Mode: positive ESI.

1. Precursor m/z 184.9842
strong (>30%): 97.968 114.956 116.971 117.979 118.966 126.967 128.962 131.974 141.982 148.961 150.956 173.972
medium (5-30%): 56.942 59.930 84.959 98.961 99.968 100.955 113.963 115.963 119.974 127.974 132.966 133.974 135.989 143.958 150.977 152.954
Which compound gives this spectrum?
Likely inorganic or metal-containing ion. Estimated probability 0.65. It comes off at 15.8 min.

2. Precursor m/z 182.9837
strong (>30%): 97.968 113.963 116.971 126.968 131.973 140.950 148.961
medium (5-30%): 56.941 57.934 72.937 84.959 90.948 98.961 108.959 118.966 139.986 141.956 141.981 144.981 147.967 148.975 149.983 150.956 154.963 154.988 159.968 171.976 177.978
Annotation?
Likely inorganic or metal-containing ion. Estimated probability 0.65. It comes off at 16.0 min.

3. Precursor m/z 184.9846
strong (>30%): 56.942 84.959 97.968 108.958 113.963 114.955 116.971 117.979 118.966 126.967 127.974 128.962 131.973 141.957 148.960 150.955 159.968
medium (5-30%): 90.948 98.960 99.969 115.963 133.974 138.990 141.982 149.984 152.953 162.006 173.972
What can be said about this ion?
Likely inorganic or metal-containing ion. Estimated probability 0.80. It comes off at 15.9 min.

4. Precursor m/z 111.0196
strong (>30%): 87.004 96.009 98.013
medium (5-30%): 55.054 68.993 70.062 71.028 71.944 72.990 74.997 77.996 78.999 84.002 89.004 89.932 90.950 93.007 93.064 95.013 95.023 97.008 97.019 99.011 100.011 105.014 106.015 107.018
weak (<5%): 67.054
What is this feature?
Low-mass fragments fit 95.023 C4H3N2O+. It comes off at 15.8 min.

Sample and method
The study covers: Taonia atomaria, Dictyota dichotoma, Dictyota spiralis, Padina pavonica
Instrument: HR-LCMS q-Tof
Material: brown alga thallus
Dataset: 4 seaweed surface and total metabolome Villefranche CMAPO project
Accession: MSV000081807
